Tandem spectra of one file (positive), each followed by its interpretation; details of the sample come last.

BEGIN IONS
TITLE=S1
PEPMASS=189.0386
68.997 26 C3HO2+
87.008 3
101.021 5
111.006 100 C5H3O3+ loss of C2H6O3
112.009 4
125.022 6 C6H5O3+ loss of CH2O2 + H2O
129.018 2
139.001 33
END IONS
Likely formula C7H8O6 ([M+H]+, ion C7H9O6+). Likely class: Carboxylic acids and derivatives. Retention time: 0.4 min.
Ranked candidates for C7H8O6 [M+H]+: 0.10 2-(methoxycarbonylmethyl)but-2-enedioic acid, COC(=O)CC(=CC(=O)O)C(=O)O; 0.06 3-(methoxycarbonyl)pent-2-enedioic acid, COC(=O)C(=CC(=O)O)CC(=O)O; 0.84 not listed

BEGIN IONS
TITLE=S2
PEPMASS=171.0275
68.996 49 C3HO2+
111.006 100 C5H3O3+ loss of C2H4O2
112.007 3
125.023 8
139.002 28
END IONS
Likely formula C7H6O5 ([M+H]+, ion C7H7O5+). This scan alone may not settle the call. Retention time: 0.5 min.
Ranked candidates: 0.17 methyl 2-(2,5-dioxofuran-3-yl)acetate, COC(=O)CC1=CC(=O)OC1=O as [M+H]+; 0.04 2-hydroxy-2-(2-methoxy-2-oxoethyl)butanedioic acid, COC(=O)CC(O)(CC(=O)O)C(=O)O as [M+H-2H2O]+; 0.03 methyl (2E)-2-(4-hydroxy-5-oxofuran-2-ylidene)acetate, COC(=O)C=C1C=C(O)C(=O)O1 as [M+H]+; 0.76 not listed

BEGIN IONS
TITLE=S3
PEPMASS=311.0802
92.048 13 C6H6N+
108.043 46 C6H6NO+
141.052 6
154.060 11 C6H8N3O2+
155.067 8
156.010 38 C6H6NO2S+
156.075 100 C6H10N3O2+
157.047 4
157.078 6
173.058 8
218.021 6 C6H8N3O4S+ loss of C6H7N
230.079 6
245.101 8 C12H13N4O2+ loss of H2O2S
311.079 13 precursor
END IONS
Likely Sulfadimethoxine, COc1cc(NS(=O)(=O)c2ccc(N)cc2)nc(OC)n1 (C12H14N4O4S, [M+H]+). Likely class: Benzene and substituted derivatives. Retention time: 4.4 min.
Ranked candidates for C12H14N4O4S [M+H]+: 0.79 Sulfadimethoxine, COc1cc(NS(=O)(=O)c2ccc(N)cc2)nc(OC)n1; 0.09 sulphamoprine, COc1cc(OC)nc(NS(=O)(=O)c2ccc(N)cc2)n1; 0.05 Sulfadoxine, COc1ncnc(NS(=O)(=O)c2ccc(N)cc2)c1OC; 0.07 not listed

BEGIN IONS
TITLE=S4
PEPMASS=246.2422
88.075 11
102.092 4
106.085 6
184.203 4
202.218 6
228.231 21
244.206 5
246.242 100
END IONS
Ion formula C14H32NO2+; adduct and structure open. This scan alone may not settle the call. Retention time: 5.1 min.

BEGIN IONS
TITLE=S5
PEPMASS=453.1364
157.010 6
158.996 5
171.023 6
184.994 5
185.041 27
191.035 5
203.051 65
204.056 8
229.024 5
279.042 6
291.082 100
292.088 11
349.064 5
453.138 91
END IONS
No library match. No formula scored well. Neutral losses: C6H10O5 to 291.082. Retention time: 3.2 min.

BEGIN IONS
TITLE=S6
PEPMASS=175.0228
68.997 81 C3HO2+
87.006 15 C3H3O3+ loss of C3H4O3
111.006 100 C5H3O3+ loss of CH2O2 + H2O
112.012 5
115.003 5
129.018 5
139.001 34
140.008 3
END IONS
Ion formula C6H7O6+; adduct and structure open. Likely class: Carboxylic acids and derivatives. Retention time: 0.3 min.
Ranked candidates: 0.30 Citric acid, O=C(O)CC(O)(CC(=O)O)C(=O)O as [M+H-H2O]+; 0.11 Aconitic acid, O=C(O)C=C(CC(=O)O)C(=O)O as [M+H]+; 0.05 3,4-dihydroxyhexa-2,4-dienedioic acid, O=C(O)C=C(O)C(O)=CC(=O)O as [M+H]+; 0.54 not listed

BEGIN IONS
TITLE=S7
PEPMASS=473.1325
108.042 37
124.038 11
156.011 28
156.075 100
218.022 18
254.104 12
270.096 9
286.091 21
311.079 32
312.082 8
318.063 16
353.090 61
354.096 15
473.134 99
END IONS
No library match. No formula scored well. Fragments with one fitting formula: 156.075 C6H10N3O2+. Retention time: 3.7 min.

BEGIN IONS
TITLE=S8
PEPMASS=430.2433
81.069 5 C6H9+
84.080 3
95.083 2
99.042 5 C5H7O2+
102.089 8
115.037 12 C5H7O3+
123.115 15 C9H15+
128.110 2
159.064 33 C7H11O4+
160.065 4
216.122 100 C10H18NO4+
217.126 11
242.138 7
430.243 11 precursor
END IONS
Likely COC(=O)CCC(=O)OCCN1C(C)(C)CC(OC(=O)CCC(=O)OC)CC1(C)C (C21H35NO8, [M+H]+). Likely class: Carboxylic acids and derivatives. Retention time: 3.9 min.
Ranked candidates for C21H35NO8 [M+H]+: 0.78 COC(=O)CCC(=O)OCCN1C(C)(C)CC(OC(=O)CCC(=O)OC)CC1(C)C; 0.22 not listed

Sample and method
Source given for the study: food metagenome
MS platform: maXis
Sample metadata: material: Hard_candy; setting: solid material, frozen; extract: ethanol-water (19:1); method: C18 reverse phase UHPLC, ESI positive, Bruker maXis impact HD; food category: food_source_plant
Data set: GFOP - Food - Beverage - Data set 1
